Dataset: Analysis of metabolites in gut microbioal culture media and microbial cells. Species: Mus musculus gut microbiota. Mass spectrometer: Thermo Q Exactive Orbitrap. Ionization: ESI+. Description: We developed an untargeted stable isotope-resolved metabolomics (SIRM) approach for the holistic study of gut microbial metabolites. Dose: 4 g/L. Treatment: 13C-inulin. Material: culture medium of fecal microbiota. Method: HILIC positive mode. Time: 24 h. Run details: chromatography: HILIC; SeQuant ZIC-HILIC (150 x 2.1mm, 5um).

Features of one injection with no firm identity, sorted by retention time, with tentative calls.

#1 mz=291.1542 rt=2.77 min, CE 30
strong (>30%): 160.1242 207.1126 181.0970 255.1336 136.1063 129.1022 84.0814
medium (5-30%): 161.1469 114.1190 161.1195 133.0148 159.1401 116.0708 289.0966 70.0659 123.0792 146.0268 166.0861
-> Neutral losses: 2 H2O to 255.1336, C6H10O5 to 129.1022. By mass alone: 116.0708 C5H10NO2+, 84.0814 C5H10N+, 70.0659 C4H8N+. Possible markers: 84.0814 (lysine or pipecolate immonium), 70.0659 (proline immonium). Formula: undetermined. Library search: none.

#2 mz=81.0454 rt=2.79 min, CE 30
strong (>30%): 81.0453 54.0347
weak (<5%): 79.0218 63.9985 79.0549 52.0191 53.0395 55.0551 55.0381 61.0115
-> Neutral losses: HCN to 54.0347. By mass alone: 54.0347 C3H4N+, 52.0191 C3H2N+. Formula: undetermined. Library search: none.

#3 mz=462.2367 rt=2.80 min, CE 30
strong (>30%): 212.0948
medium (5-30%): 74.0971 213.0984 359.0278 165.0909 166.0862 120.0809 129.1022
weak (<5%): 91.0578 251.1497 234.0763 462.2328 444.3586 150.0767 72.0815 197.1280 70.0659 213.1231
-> By mass alone: 120.0809 C8H10N+, 74.0971 C4H12N+. Formula: undetermined. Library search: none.

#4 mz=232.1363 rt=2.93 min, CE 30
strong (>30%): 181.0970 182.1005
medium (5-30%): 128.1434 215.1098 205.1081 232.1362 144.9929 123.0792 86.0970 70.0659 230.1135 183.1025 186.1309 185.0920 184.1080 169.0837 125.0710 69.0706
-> Neutral losses: NH3 to 215.1098, CH2O2 to 186.1309. Tentative composition C11H22NO2S+. The call may need more than this one scan.

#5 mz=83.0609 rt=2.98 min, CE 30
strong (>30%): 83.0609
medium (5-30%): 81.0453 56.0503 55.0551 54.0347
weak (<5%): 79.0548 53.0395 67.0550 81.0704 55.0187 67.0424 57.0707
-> Neutral losses: HCN to 56.0503. Tentative composition C4H7N2+.

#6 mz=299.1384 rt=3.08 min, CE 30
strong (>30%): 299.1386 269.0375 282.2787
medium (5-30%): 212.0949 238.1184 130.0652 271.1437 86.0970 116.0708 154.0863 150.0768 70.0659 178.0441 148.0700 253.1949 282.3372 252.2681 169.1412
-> Tentative composition C17H19N2O3+. The call may need more than this one scan. The spectrum may be mixed.

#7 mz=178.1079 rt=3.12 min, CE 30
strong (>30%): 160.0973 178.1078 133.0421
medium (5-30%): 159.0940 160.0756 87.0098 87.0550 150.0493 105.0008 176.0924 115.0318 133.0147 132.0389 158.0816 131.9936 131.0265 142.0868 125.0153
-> Neutral losses: H2O to 160.0973. By mass alone: 160.0973 C7H14NO3+. Formula: undetermined. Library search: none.

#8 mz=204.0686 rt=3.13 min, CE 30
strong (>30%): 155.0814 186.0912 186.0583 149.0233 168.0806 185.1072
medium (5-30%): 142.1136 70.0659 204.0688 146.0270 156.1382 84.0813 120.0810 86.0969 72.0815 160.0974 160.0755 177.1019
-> Neutral losses: H2O to 186.0583. Tentative composition C8H14NO3S+. The call may need more than this one scan.

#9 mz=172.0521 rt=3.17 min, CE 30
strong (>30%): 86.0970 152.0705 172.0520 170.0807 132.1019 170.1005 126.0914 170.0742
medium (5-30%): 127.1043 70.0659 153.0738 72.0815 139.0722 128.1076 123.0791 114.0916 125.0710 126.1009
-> By mass alone: 72.0815 C4H10N+, 70.0659 C4H8N+. Possible markers: 70.0659 (proline immonium). Formula: undetermined. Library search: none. The spectrum may be mixed.

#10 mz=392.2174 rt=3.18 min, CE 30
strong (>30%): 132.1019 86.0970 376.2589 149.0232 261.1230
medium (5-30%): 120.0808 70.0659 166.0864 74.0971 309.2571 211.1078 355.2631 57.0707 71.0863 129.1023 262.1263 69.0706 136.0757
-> Tentative composition C20H30N3O5+. This ion alone may not settle the call.

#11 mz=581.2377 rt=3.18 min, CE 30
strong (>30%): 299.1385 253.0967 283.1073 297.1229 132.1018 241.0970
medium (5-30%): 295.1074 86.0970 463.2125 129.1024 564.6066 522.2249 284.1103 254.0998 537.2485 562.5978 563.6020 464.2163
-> Neutral losses: CO2 to 537.2485. By mass alone: 86.0970 C5H12N+. Possible markers: 86.0970 (leucine or isoleucine immonium). Formula: undetermined. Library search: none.

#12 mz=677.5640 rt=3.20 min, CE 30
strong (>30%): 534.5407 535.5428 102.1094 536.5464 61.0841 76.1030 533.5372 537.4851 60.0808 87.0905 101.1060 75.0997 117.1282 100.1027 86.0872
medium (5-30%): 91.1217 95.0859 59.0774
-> Neutral losses: C2H8NO4P to 536.5464. By mass alone: 117.1282 C7H17O+, 95.0859 C7H11+, 60.0808 C3H10N+. Formula: undetermined. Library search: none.

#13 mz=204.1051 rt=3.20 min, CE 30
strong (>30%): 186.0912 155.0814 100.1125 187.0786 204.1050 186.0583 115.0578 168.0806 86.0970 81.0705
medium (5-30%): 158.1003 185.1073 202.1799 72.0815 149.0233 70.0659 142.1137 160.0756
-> Neutral losses: NH3 to 187.0786, CH2O2 to 158.1003. By mass alone: 100.1125 C6H14N+, 86.0970 C5H12N+, 81.0705 C6H9+. Possible markers: 86.0970 (leucine or isoleucine immonium). Formula: undetermined. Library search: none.

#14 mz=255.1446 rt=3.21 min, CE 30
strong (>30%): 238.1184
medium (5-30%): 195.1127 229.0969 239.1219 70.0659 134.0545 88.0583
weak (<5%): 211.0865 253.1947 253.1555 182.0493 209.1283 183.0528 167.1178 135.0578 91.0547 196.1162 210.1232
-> Neutral losses: NH3 to 238.1184. Ion C11H19N4O3+, likely [M+H]+ of C11H18N4O3; structure open. This scan alone may not settle the call.
Structure candidates for C11H18N4O3 [M+H]+, most likely first: NC(=O)NCCCC1NC(=O)C2CCCN2C1=O (in silico): 18% | not listed: 82%

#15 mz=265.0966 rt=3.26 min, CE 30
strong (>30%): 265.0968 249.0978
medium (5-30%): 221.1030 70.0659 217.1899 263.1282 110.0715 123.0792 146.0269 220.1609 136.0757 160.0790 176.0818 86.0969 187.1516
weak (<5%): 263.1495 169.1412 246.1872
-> By mass alone: 86.0969 C5H12N+, 70.0659 C4H8N+. Possible markers: 70.0659 (proline immonium). Formula: undetermined. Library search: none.

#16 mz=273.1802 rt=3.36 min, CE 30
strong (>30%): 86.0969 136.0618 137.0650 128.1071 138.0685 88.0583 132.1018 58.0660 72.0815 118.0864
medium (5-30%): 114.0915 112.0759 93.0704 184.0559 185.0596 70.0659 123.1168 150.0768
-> Ion C13H25N2O4+, likely [M+H]+ of C13H24N2O4; structure open. This scan alone may not settle the call. The spectrum may be mixed.

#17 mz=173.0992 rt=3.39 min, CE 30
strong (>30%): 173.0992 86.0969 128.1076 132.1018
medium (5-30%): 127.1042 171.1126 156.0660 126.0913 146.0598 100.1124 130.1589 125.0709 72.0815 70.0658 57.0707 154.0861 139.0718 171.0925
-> By mass alone: 100.1124 C6H14N+, 57.0707 C4H9+. Formula: undetermined. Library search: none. The spectrum may be mixed.

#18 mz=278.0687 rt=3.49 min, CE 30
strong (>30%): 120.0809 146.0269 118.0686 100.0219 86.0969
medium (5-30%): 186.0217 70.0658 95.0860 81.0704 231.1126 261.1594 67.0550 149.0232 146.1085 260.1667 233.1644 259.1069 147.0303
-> Neutral losses: C5H8O4 to 146.0269. By mass alone: 120.0809 C8H10N+, 86.0969 C5H12N+, 70.0658 C4H8N+. Possible markers: 120.0809 (phenylalanine immonium), 86.0969 (leucine or isoleucine immonium), 70.0658 (proline immonium). Tentative formulas, best first: C10H16NO6S+, score 0.78. Top candidate: [M+H]+ of C10H15NO6S. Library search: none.

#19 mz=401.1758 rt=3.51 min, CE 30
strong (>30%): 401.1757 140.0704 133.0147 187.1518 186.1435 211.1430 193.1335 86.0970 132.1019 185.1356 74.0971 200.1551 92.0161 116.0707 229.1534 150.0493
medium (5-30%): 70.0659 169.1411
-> By mass alone: 116.0707 C5H10NO2+, 86.0970 C5H12N+, 74.0971 C4H12N+. Possible markers: 86.0970 (leucine or isoleucine immonium). Formula: undetermined. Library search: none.

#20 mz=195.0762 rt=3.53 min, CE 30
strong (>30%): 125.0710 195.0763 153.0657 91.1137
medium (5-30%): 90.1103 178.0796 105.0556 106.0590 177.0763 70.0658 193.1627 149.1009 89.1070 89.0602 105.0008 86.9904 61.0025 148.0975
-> Neutral losses: C2H2O to 153.0657. Tentative composition C9H11N2O3+.

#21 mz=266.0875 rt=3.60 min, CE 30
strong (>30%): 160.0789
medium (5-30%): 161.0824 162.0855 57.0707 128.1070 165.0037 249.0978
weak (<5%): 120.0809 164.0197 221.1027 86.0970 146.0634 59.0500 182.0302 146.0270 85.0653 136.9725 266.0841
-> By mass alone: 57.0707 C4H9+. Tentative formulas, best first: C10H20NO3S2+, score 0.64. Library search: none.

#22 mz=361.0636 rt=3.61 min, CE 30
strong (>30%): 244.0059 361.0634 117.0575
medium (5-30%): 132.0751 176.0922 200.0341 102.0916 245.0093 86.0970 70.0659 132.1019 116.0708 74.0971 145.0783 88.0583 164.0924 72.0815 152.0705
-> By mass alone: 102.0916 C5H12NO+, 86.0970 C5H12N+, 70.0659 C4H8N+. Tentative formulas, best first: C9H18N2O11P+, score 0.11. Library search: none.

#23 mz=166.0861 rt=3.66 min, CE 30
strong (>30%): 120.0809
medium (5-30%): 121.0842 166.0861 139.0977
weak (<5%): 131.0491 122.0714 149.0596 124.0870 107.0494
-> Neutral losses: CH2O2 to 120.0809. [M+H]+ of C9H11NO2; a weak lead is Phenylalanine, NC(Cc1ccccc1)C(=O)O or something close to it. Likely class: Carboxylic acids and derivatives.
Structure candidates for C9H11NO2 [M+H]+, most likely first: Phenylalanine, NC(Cc1ccccc1)C(=O)O: 46% | not listed: 54%

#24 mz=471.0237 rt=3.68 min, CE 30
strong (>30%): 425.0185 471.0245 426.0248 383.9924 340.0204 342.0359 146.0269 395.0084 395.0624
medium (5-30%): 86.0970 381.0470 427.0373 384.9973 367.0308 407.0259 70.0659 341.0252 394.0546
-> Neutral losses: CH2O2 to 425.0185. By mass alone: 86.0970 C5H12N+, 70.0659 C4H8N+. Possible markers: 86.0970 (leucine or isoleucine immonium), 70.0659 (proline immonium). Formula: undetermined. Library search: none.

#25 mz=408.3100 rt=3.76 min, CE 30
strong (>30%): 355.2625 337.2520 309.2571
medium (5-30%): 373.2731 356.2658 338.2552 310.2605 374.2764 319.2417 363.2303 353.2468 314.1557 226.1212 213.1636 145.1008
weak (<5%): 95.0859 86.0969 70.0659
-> Neutral losses: H2O + NH3 to 373.2731. Tentatively 12-Ketolithocholic acid, CC(CCC(=O)O)C1CCC2C3CCC4CC(O)CCC4(C)C3CC(=O)C12C (C24H38O4, [M+NH4]+).
Structure candidates for C24H38O4 [M+NH4]+, most likely first: 12-Ketolithocholic acid, CC(CCC(=O)O)C1CCC2C3CCC4CC(O)CCC4(C)C3CC(=O)C12C: 56% | 7beta-Hydroxy-12-oxo-5beta-cholan-24-oic Acid, CC(CCC(=O)O)C1CCC2C3C(O)CC4CCCCC4(C)C3CC(=O)C12C: 7% | 3a,7k-chenodeoxy-cholic-acid, CC(CCC(=O)O)C1CCC2C3C(=O)CC4CC(O)CCC4(C)C3CCC12C: 6% | not listed: 31%
